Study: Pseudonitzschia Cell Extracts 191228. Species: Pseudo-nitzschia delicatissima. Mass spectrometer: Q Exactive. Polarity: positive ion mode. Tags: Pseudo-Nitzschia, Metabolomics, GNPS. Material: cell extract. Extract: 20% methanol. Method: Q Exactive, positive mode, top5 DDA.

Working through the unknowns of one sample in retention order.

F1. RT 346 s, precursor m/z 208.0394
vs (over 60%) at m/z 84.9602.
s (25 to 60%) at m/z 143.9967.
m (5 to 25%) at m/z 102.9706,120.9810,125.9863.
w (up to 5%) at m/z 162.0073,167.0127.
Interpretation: Likely calcium adduct ion: CaC7H10N3O2+. (p = 0.80)

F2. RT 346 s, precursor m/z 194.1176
vs (over 60%) at m/z 194.1176 [C11H16NO2+ precursor].
s (25 to 60%) at m/z 135.0441 [C8H7O2+].
m (5 to 25%) at m/z 141.9704,170.9730.
w (up to 5%) at m/z 82.9337,107.0495 [C7H7O+],111.9687,118.9546,142.9782,147.9569,150.0913,156.9573,162.0546.
Interpretation: Composition C11H16NO2+; not identified further. A better scan would help confirm this. (p = 0.97)

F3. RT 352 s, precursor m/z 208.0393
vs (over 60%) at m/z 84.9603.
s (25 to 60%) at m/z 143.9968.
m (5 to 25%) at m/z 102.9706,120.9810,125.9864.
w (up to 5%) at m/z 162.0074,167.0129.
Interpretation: Likely calcium adduct ion: CaC7H10N3O2+. (p = 0.80)

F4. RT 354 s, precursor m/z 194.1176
vs (over 60%) at m/z 194.1176 [C11H16NO2+ precursor].
s (25 to 60%) at m/z 135.0442 [C8H7O2+].
m (5 to 25%) at m/z 141.9705,170.9731.
w (up to 5%) at m/z 82.9339,107.0495 [C7H7O+],111.9690,118.9548,142.9782,147.9574,156.9574.
Interpretation: Tentative composition C11H16NO2+. The call may need more than this one scan. (p = 0.76)

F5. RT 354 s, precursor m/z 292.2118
vs (over 60%) at m/z 113.0601 [C6H9O2+].
m (5 to 25%) at m/z 131.0704 [C6H11O3+],251.1246.
w (up to 5%) at m/z 97.0656 [C6H9O+],99.0444,107.0861,109.0651,115.0755,130.9014,226.0288,247.1533,274.1837.
Interpretation: Likely formula C14H26O5 ([M+NH4]+, ion C14H30NO5+). (p = 0.90)

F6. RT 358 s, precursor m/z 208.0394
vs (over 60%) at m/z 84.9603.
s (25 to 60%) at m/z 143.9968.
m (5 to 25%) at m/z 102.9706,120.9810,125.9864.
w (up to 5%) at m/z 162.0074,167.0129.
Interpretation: Likely calcium adduct ion: CaC7H10N3O2+. (p = 0.80)

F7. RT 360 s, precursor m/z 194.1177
vs (over 60%) at m/z 194.1176 [C11H16NO2+ precursor].
s (25 to 60%) at m/z 135.0441 [C8H7O2+].
m (5 to 25%) at m/z 141.9704,170.9731.
w (up to 5%) at m/z 82.9338,107.0494 [C7H7O+],111.9689,118.9547,130.0170,142.9783,147.9574,156.9573.
Interpretation: Tentative composition C11H16NO2+. The call may need more than this one scan. (p = 0.76)

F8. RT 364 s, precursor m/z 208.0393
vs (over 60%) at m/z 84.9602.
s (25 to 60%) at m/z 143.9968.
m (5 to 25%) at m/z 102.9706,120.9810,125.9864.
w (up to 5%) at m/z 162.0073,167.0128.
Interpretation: Likely calcium adduct ion: CaC7H10N3O2+. (p = 0.80)

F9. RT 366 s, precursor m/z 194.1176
vs (over 60%) at m/z 194.1176 [C11H16NO2+ precursor].
s (25 to 60%) at m/z 135.0441 [C8H7O2+].
m (5 to 25%) at m/z 141.9704,170.9730.
w (up to 5%) at m/z 82.9338,107.0494 [C7H7O+],111.9688,118.9548,130.0172,142.9781,147.9568,156.9571.
Interpretation: Tentative composition C11H16NO2+. Another ion of the same compound would help confirm this. (p = 0.76)

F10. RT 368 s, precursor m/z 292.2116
vs (over 60%) at m/z 113.0600 [C6H9O2+].
m (5 to 25%) at m/z 97.0651 [C6H9O+],99.0808 [C6H11O+],109.0656 [C7H9O+],115.0757 [C6H11O2+],125.0597 [C7H9O2+],241.1444.
w (up to 5%) at m/z 81.0708 [C6H9+],89.9661,99.0445 [C5H7O2+],187.0961.
Interpretation: Likely formula C14H26O5 ([M+NH4]+, ion C14H30NO5+). (p = 0.87)

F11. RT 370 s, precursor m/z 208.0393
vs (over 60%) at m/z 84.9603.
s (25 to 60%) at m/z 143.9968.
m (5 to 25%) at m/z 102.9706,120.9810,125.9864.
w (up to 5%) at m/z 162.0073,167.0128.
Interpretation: Likely calcium adduct ion: CaC7H10N3O2+. (p = 0.80)

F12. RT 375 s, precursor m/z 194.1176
vs (over 60%) at m/z 194.1176 [C11H16NO2+ precursor].
s (25 to 60%) at m/z 135.0441 [C8H7O2+].
m (5 to 25%) at m/z 141.9705,170.9730.
w (up to 5%) at m/z 82.9337,107.0495 [C7H7O+],111.9687,118.9546,130.0169,142.9783,147.9572,156.9573.
Interpretation: Tentative composition C11H16NO2+. Another ion of the same compound would help confirm this. (p = 0.74)

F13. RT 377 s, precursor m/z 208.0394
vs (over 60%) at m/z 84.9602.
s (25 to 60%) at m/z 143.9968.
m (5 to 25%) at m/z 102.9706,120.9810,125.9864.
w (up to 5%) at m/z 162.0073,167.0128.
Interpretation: Likely calcium adduct ion: CaC7H10N3O2+. (p = 0.80)

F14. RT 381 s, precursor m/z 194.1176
vs (over 60%) at m/z 194.1176 [C11H16NO2+ precursor].
s (25 to 60%) at m/z 135.0442 [C8H7O2+].
m (5 to 25%) at m/z 141.9705,170.9731.
w (up to 5%) at m/z 82.9339,107.0495 [C7H7O+],111.9685,118.9548,130.0169,142.9782,147.9571,156.9577.
Interpretation: Composition C11H16NO2+; not identified further. A better scan would help confirm this. (p = 0.97)

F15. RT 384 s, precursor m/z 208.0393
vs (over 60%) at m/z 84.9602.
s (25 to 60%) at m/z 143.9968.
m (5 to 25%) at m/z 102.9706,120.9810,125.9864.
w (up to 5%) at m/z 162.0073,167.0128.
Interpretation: Likely calcium adduct ion: CaC7H10N3O2+. (p = 0.80)

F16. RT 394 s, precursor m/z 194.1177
vs (over 60%) at m/z 194.1176 [C11H16NO2+ precursor].
s (25 to 60%) at m/z 135.0441 [C8H7O2+].
m (5 to 25%) at m/z 141.9704,170.9731.
w (up to 5%) at m/z 82.9338,107.0494 [C7H7O+],111.9687,118.9549,130.0168,142.9782,147.9572,156.9574.
Interpretation: Composition C11H16NO2+; not identified further. A better scan would help confirm this. (p = 0.97)

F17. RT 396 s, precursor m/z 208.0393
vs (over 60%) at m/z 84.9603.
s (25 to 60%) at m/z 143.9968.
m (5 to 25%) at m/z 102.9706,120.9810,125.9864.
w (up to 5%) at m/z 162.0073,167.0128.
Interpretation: Likely calcium adduct ion: CaC7H10N3O2+. (p = 0.80)

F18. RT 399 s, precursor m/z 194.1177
vs (over 60%) at m/z 194.1177 [C11H16NO2+ precursor].
s (25 to 60%) at m/z 135.0442 [C8H7O2+].
m (5 to 25%) at m/z 141.9704,170.9732.
w (up to 5%) at m/z 82.9339,107.0495 [C7H7O+],118.9547,130.0167,142.9783,147.9572,156.9574.
Interpretation: Composition C11H16NO2+; not identified further. A better scan would help confirm this. (p = 0.97)

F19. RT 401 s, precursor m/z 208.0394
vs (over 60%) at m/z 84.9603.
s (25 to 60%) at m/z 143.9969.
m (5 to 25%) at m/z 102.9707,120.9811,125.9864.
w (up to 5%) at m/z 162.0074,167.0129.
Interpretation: Likely calcium adduct ion: CaC7H10N3O2+. (p = 0.80)

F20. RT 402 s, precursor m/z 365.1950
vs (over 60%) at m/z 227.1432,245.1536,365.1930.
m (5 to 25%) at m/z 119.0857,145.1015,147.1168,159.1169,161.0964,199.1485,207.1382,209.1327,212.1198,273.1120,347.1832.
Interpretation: Candidate ion formulas, none certain: C20H29O6+ (73% of fragment height). If right, neutral C20H28O6, [M+H]+. Assuming C20H29O6+: fragments: 245.1536 C16H21O2+, 227.1432 C16H19O+, 207.1382 C13H19O2+, 199.1485 C15H19+, 161.0964 C11H13O+, 159.1169 C12H15+, 147.1168 C11H15+, 145.1015 C11H13+, 119.0857 C9H11+.

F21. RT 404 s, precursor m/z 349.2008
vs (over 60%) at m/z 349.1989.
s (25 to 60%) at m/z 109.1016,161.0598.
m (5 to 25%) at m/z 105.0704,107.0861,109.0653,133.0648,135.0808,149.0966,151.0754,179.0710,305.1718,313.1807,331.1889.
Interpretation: Precursor loses 2 H2O to 313.1807. Fragments with one fitting formula: 149.0966 C10H13O+, 135.0808 C9H11O+, 133.0648 C9H9O+, 109.1016 C8H13+, 109.0653 C7H9O+, 107.0861 C8H11+, 105.0704 C8H9+.

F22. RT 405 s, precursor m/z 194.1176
vs (over 60%) at m/z 194.1177 [C11H16NO2+ precursor].
s (25 to 60%) at m/z 135.0442 [C8H7O2+].
m (5 to 25%) at m/z 141.9706,170.9731.
w (up to 5%) at m/z 82.9339,107.0496 [C7H7O+],111.9687,118.9548,130.0171,142.9783,156.9578.
Interpretation: Composition C11H16NO2+; not identified further. A better scan would help confirm this. (p = 0.97)

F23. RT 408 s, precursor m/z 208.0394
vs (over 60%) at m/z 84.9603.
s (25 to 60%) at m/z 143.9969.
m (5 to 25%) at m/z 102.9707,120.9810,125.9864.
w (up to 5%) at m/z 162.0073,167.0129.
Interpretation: Likely calcium adduct ion: CaC7H10N3O2+. (p = 0.80)

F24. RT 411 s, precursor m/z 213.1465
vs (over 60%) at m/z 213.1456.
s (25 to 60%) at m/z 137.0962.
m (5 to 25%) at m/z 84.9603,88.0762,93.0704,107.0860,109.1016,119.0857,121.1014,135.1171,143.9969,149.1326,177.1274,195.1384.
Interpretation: Fragments with one fitting formula: 137.0962 C9H13O+.

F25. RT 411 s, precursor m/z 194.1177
vs (over 60%) at m/z 194.1177 [C11H16NO2+ precursor].
s (25 to 60%) at m/z 135.0442 [C8H7O2+].
m (5 to 25%) at m/z 141.9705,170.9730.
w (up to 5%) at m/z 82.9339,107.0496 [C7H7O+],111.9687,118.9547,130.0166,142.9783,147.9572,156.9574.
Interpretation: Composition C11H16NO2+; not identified further. A better scan would help confirm this. (p = 0.97)

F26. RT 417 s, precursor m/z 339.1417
vs (over 60%) at m/z 137.0575 [C6H10NaO2+],209.0787 [C9H14NaO4+],339.1408 [C15H24NaO7+ precursor].
m (5 to 25%) at m/z 95.0498 [C6H7O+],109.0653 [C7H9O+],121.0628 [C6H10NaO+],123.0418 [C5H8NaO2+],123.0811 [C8H11O+],203.1030,247.1310 [C13H20NaO3+],265.1048 [C12H18NaO5+],267.1211 [C12H20NaO5+],321.1681,321.2044.
Interpretation: Likely formula C15H24O7 ([M+Na]+, ion C15H24NaO7+). (p = 0.84)

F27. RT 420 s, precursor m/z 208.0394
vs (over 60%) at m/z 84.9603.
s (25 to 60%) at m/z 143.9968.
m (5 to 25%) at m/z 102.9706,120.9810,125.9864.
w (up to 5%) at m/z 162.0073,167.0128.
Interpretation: Likely calcium adduct ion: CaC7H10N3O2+. (p = 0.80)

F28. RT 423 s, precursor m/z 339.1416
vs (over 60%) at m/z 137.0575 [C6H10NaO2+],209.0785 [C9H14NaO4+].
s (25 to 60%) at m/z 123.0420 [C5H8NaO2+],339.1407 [C15H24NaO7+ precursor].
m (5 to 25%) at m/z 99.0446 [C5H7O2+],121.0629 [C6H10NaO+],123.0808 [C8H11O+],137.0965 [C9H13O+],165.0912 [C10H13O2+],177.0904,265.1050 [C12H18NaO5+],303.1588,316.1203,321.1691.
Interpretation: Likely formula C15H24O7 ([M+Na]+, ion C15H24NaO7+). (p = 0.85)

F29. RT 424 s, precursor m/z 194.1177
vs (over 60%) at m/z 194.1177 [C11H16NO2+ precursor].
s (25 to 60%) at m/z 135.0442 [C8H7O2+].
m (5 to 25%) at m/z 141.9705,170.9731.
w (up to 5%) at m/z 82.9339,107.0496 [C7H7O+],111.9686,118.9549,130.0170,142.9783,156.9575,176.0708.
Interpretation: Tentative composition C11H16NO2+. Another ion of the same compound would help confirm this. (p = 0.71)
